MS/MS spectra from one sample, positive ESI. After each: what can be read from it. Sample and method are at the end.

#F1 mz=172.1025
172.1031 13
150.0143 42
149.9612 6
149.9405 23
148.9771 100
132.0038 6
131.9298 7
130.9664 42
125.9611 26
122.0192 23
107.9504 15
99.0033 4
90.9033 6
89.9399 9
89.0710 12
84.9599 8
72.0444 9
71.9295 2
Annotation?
Formula: undetermined. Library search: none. RT 80 s.

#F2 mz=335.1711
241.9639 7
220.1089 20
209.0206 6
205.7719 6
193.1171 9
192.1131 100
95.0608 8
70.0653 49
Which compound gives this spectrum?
Fragments with one fitting formula: 95.0608 C5H7N2+, 70.0653 C4H8N+. Often a marker: 70.0653 (proline immonium); isomers are possible. Formula candidates: C16H23N4O4+, score 0.46. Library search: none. RT 108 s.

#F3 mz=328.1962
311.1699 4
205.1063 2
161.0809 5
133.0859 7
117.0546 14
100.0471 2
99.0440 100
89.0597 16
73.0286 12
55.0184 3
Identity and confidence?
[M+NH4]+ of C13H26O8; best candidate, uncertain: O=C(O)CCOCCOCCOCCOCCOCCO. Class: Carboxylic acids and derivatives. (p = 0.58). RT 127 s.
Ranked candidates for C13H26O8 [M+NH4]+: O=C(O)CCOCCOCCOCCOCCOCCO: 58%; something else: 42%
Annotated peaks: m/z 73.0286 C3H5O2+; m/z 89.0597 C4H9O2+; m/z 99.0440 C5H7O2+; m/z 117.0546 C5H9O3+; m/z 133.0859 C6H13O3+; m/z 161.0809 C7H13O4+

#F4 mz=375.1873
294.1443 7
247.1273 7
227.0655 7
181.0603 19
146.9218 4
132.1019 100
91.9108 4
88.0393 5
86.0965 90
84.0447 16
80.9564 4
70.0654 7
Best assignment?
Tentatively Gln-Asp-Ile, CCC(C)C(NC(=O)C(CC(=O)O)NC(=O)C(N)CCC(N)=O)C(=O)O or a related isomer (C15H26N4O7, [M+H]+). (p = 0.51). RT 130 s.
Annotated peaks: m/z 70.0654 C4H8N+; m/z 84.0447 C4H6NO+; m/z 86.0965 C5H12N+; m/z 88.0393 C3H6NO2+; m/z 132.1019 C6H14NO2+; m/z 181.0603 C8H9N2O3+; m/z 227.0655 C9H11N2O5+; m/z 294.1443 C14H20N3O4+

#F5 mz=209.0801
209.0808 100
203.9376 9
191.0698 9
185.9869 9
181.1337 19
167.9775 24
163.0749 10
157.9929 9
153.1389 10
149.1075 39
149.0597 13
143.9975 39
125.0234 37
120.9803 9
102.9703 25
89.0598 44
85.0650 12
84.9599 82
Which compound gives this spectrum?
Composition C11H13O4+; not identified further. This scan alone may not settle the call. Much of the strong signal is not assigned to this ion. RT 138 s.

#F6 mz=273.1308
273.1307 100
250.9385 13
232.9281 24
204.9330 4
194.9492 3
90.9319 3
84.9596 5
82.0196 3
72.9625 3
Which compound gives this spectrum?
Likely inorganic or metal-containing ion. (p = 0.80). RT 142 s.

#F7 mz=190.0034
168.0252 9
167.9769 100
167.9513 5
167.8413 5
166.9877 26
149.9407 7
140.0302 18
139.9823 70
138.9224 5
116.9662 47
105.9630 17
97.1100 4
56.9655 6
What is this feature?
Likely inorganic or metal-containing ion. (p = 0.80). RT 144 s.

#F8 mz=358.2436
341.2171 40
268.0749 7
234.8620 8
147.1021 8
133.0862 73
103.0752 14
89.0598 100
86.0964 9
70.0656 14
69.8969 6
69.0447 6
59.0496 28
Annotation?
Likely COCCOCCOCCOCCOCCOCCOCCO (C15H32O8, [M+NH4]+). (p = 0.76). RT 145 s.
Ranked candidates for C15H32O8 [M+NH4]+: COCCOCCOCCOCCOCCOCCOCCO: 76%; something else: 24%
Annotated peaks: m/z 59.0496 C3H7O+; m/z 89.0598 C4H9O2+; m/z 103.0752 C5H11O2+ (piece *CCOCCOC); m/z 133.0862 C6H13O3+; m/z 147.1021 C7H15O3+ (piece *CCOCCOCCOC); m/z 341.2171 C15H33O8+

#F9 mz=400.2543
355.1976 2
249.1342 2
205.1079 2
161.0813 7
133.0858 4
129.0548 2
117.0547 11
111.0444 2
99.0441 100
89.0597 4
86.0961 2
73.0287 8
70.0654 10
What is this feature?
Tentative composition C17H38NO9+. This ion alone may not settle the call. (p = 0.59). RT 147 s.
Annotated peaks: m/z 70.0654 C4H8N+; m/z 73.0287 C3H5O2+; m/z 99.0441 C5H7O2+; m/z 117.0547 C5H9O3+; m/z 161.0813 C7H13O4+

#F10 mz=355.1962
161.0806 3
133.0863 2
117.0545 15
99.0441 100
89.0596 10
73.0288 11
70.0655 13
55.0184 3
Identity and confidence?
Fragments with one fitting formula: 117.0545 C5H9O3+, 99.0441 C5H7O2+, 89.0596 C4H9O2+, 73.0288 C3H5O2+, 70.0655 C4H8N+. Formula: undetermined. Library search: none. RT 147 s.

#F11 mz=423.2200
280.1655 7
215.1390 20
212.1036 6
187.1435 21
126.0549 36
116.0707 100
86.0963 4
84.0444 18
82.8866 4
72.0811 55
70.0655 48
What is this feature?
Fragments with one fitting formula: 126.0549 C6H8NO2+, 116.0707 C5H10NO2+, 84.0444 C4H6NO+, 72.0811 C4H10N+, 70.0655 C4H8N+. Often a marker: 84.0444 (glutamate or glutamine fragment), 70.0655 (proline immonium); isomers are possible. Formula: undetermined. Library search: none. RT 149 s.

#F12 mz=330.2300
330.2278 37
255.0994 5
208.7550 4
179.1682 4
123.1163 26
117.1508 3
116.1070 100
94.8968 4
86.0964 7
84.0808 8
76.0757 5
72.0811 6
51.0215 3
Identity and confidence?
Fragments with one fitting formula: 123.1163 C9H15+, 116.1070 C6H14NO+, 86.0964 C5H12N+, 84.0808 C5H10N+, 72.0811 C4H10N+. Formula candidates: C16H33N3O2P+, score 0.40. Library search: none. RT 150 s.

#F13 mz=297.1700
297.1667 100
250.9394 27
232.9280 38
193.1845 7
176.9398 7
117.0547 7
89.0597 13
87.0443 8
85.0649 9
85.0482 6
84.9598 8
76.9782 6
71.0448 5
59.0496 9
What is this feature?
Fragments with one fitting formula: 117.0547 C5H9O3+, 89.0597 C4H9O2+, 87.0443 C4H7O2+, 85.0649 C5H9O+, 59.0496 C3H7O+. Often a marker: 89.0597 (polyethylene glycol unit); isomers are possible. Formula: undetermined. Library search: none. RT 152 s.

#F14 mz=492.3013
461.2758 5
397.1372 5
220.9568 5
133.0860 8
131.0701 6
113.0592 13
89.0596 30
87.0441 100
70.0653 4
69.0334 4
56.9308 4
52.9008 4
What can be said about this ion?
Tentatively OCCOCCOCCOCCOCCOOCCOCCOCCOCCOCCO or a related isomer (C20H42O12, [M+NH4]+). Class: Organooxygen compounds. (p = 0.52). RT 158 s.
Ranked candidates for C20H42O12 [M+NH4]+: OCCOCCOCCOCCOCCOOCCOCCOCCOCCOCCO: 19%; something else: 81%
Annotated peaks: m/z 69.0334 C4H5O+; m/z 87.0441 C4H7O2+; m/z 89.0596 C4H9O2+; m/z 113.0592 C6H9O2+; m/z 131.0701 C6H11O3+; m/z 133.0860 C6H13O3+

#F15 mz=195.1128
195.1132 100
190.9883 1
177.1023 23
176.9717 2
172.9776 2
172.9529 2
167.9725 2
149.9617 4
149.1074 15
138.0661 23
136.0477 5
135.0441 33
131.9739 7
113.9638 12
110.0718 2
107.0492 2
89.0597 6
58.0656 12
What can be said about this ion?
Likely formula C10H14N2O2 ([M+H]+, ion C10H15N2O2+). (p = 0.81). RT 161 s.
Annotated peaks: m/z 58.0656 C3H8N+; m/z 107.0492 C7H7O+; m/z 135.0441 C8H7O2+; m/z 149.1074 C9H13N2+; m/z 177.1023 C10H13N2O+; m/z 195.1132 precursor

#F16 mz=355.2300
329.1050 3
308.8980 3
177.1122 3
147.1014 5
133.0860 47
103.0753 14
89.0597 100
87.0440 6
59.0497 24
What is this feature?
Fragments with one fitting formula: 147.1014 C7H15O3+, 133.0860 C6H13O3+, 103.0753 C5H11O2+, 89.0597 C4H9O2+, 87.0440 C4H7O2+, 59.0497 C3H7O+. Often a marker: 133.0860 (polyethylene glycol unit), 89.0597 (polyethylene glycol unit); isomers are possible. Formula: undetermined. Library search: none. RT 167 s.

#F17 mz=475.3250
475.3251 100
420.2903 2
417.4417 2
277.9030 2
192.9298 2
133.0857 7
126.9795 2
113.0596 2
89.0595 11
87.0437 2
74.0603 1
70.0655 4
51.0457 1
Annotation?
Tentatively O=C1CCCCCNC(=O)CCCCCNC(=O)CCCCCNC(=O)CCCCCN1 or a related isomer (C24H44N4O4, [M+Na]+). Class: Lactams. This ion alone may not settle the call. (p = 0.50). RT 177 s.
Annotated peaks: m/z 70.0655 C4H8N+; m/z 74.0603 C3H8NO+; m/z 87.0437 C4H7O2+; m/z 113.0596 C6H9O2+; m/z 475.3251 precursor

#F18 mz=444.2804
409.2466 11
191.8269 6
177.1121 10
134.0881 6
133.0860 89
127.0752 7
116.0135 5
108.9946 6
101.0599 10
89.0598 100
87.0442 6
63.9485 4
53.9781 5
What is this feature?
Likely formula C19H38O10 ([M+NH4]+, ion C19H42NO10+). (p = 0.87). RT 181 s.
Annotated peaks: m/z 87.0442 C4H7O2+; m/z 89.0598 C4H9O2+; m/z 101.0599 C5H9O2+; m/z 127.0752 C7H11O2+; m/z 133.0860 C6H13O3+; m/z 177.1121 C8H17O4+

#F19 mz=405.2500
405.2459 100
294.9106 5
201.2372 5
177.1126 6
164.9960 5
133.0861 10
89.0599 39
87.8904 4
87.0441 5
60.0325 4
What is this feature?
Fragments with one fitting formula: 133.0861 C6H13O3+, 89.0599 C4H9O2+, 87.0441 C4H7O2+. Often a marker: 133.0861 (polyethylene glycol unit), 89.0599 (polyethylene glycol unit); isomers are possible. Formula: undetermined. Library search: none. RT 198 s.

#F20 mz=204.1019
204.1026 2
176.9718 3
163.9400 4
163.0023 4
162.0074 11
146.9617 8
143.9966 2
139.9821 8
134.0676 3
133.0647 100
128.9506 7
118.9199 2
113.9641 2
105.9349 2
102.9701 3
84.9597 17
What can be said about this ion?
Tentative composition C12H14NO2+. (p = 0.81). RT 206 s.
Annotated peaks: m/z 133.0647 C9H9O+; m/z 204.1026 precursor

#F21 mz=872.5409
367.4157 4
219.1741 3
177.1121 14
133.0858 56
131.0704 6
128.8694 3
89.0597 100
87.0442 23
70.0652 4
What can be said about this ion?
Likely OCCOCCOCCOCCOCCOCCOCCOCCOCCOCCOCCOCCOCCOCCOCCOCCOCCOCCOCCO (C38H78O20, [M+NH4]+). (p = 0.73). RT 207 s.
Ranked candidates for C38H78O20 [M+NH4]+: OCCOCCOCCOCCOCCOCCOCCOCCOCCOCCOCCOCCOCCOCCOCCOCCOCCOCCOCCO: 73%; something else: 27%
Annotated peaks: m/z 87.0442 C4H7O2+; m/z 89.0597 C4H9O2+ (piece *CCOCCO); m/z 131.0704 C6H11O3+; m/z 133.0858 C6H13O3+ (piece *CCOCCOCCO); m/z 177.1121 C8H17O4+ (piece *CCOCCOCCOCCO)

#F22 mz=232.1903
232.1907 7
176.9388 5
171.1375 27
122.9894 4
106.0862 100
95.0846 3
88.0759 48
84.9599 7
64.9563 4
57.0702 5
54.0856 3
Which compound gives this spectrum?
Likely N,N-bis(2-hydroxyethyl)octanamide, CCCCCCCC(=O)N(CCO)CCO (C12H25NO3, [M+H]+). (p = 0.77). RT 230 s.
Ranked candidates for C12H25NO3 [M+H]+: N,N-bis(2-hydroxyethyl)octanamide, CCCCCCCC(=O)N(CCO)CCO: 77%; something else: 23%
Annotated peaks: m/z 57.0702 C4H9+ (piece *CCCC); m/z 88.0759 C4H10NO+; m/z 106.0862 C4H12NO2+ (piece *N(CCO)CCO); m/z 171.1375 C10H19O2+; m/z 232.1907 precursor

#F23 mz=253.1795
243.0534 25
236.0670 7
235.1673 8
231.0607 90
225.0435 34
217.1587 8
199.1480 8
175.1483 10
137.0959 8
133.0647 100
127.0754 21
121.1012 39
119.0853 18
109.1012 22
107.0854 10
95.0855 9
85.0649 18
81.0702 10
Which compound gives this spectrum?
Tentative composition C15H25O3+. This spectrum alone may not be enough to confirm it. (p = 0.56). RT 246 s.
Annotated peaks: m/z 81.0702 C6H9+; m/z 85.0649 C5H9O+; m/z 95.0855 C7H11+; m/z 107.0854 C8H11+; m/z 109.1012 C8H13+; m/z 119.0853 C9H11+; m/z 121.1012 C9H13+; m/z 127.0754 C7H11O2+; m/z 133.0647 C9H9O+; m/z 137.0959 C9H13O+; m/z 175.1483 C13H19+; m/z 199.1480 C15H19+; m/z 217.1587 C15H21O+

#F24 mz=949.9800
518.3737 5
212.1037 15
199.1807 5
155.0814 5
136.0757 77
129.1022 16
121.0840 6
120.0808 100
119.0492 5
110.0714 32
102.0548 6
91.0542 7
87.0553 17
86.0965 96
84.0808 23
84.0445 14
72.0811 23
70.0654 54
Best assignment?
Fragments with one fitting formula: 136.0757 C8H10NO+, 129.1022 C6H13N2O+, 120.0808 C8H10N+, 110.0714 C5H8N3+, 102.0548 C4H8NO2+, 91.0542 C7H7+, 87.0553 C3H7N2O+, 86.0965 C5H12N+, 84.0808 C5H10N+, 84.0445 C4H6NO+, 72.0811 C4H10N+, 70.0654 C4H8N+. Often a marker: 136.0757 (tyrosine immonium), 120.0808 (phenylalanine immonium), 110.0714 (histidine immonium); isomers are possible. Formula: undetermined. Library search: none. RT 259 s.

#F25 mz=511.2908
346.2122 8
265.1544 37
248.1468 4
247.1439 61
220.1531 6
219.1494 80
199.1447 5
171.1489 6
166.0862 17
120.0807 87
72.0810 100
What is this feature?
[M+H]+ of C28H38N4O5; probably Bilaid A, CC(C)C(NC(=O)C(N)Cc1ccccc1)C(=O)NC(C(=O)NC(Cc1ccccc1)C(=O)O)C(C)C or a near isomer. (p = 0.72). RT 260 s.
Ranked candidates for C28H38N4O5 [M+H]+: Bilaid A, CC(C)C(NC(=O)C(N)Cc1ccccc1)C(=O)NC(C(=O)NC(Cc1ccccc1)C(=O)O)C(C)C: 72%; something else: 28%
Annotated peaks: m/z 72.0810 C4H10N+; m/z 120.0807 C8H10N+; m/z 166.0862 C9H12NO2+; m/z 171.1489 C9H19N2O+; m/z 199.1447 C10H19N2O2+; m/z 219.1494 C13H19N2O+; m/z 247.1439 C14H19N2O2+; m/z 265.1544 C14H21N2O3+; m/z 346.2122 C19H28N3O3+

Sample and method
Source: Homo sapiens
Acquired on: Q Exactive
Preparation in this study: Saliva dried, resuspended in 80% methanol-20% water, diluted 5x, injected in 50% MeOH; C18 reverse-phase UHPLC, Thermo Q Exactive, positive ESI, data-dependent MS/MS.
Sample: material: saliva; time: 19:00 h; extract: 80% methanol
Data set: SEED - Saliva Dataset
Keywords: saliva, human, SEED
MassIVE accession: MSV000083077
